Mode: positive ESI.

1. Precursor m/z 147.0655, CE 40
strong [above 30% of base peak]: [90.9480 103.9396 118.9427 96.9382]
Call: The ion is C6H11O4+. A better scan would help confirm this. Much of the strong signal is not assigned to this ion. The spectrum may be mixed. It comes off at 0.9 min.

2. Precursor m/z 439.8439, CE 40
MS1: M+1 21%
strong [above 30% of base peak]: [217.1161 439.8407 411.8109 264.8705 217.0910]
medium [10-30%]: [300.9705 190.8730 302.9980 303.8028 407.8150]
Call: Likely inorganic or metal-containing ion. It comes off at 0.9 min.

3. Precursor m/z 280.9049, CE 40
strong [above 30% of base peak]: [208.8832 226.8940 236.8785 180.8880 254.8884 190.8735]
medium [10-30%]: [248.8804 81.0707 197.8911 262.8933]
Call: Likely inorganic or metal-containing ion. The spectrum may be mixed. It comes off at 0.9 min.

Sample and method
Organism: Triticum aestivum
MS platform: Thermo Q Exactive HF-X Orbitrap
Sample: strain: Zhoumai 22; extract: 80% methanol; material: grain; method: positive polarity, C18; cultivar: ZM22; sample source: wheat grains
Title: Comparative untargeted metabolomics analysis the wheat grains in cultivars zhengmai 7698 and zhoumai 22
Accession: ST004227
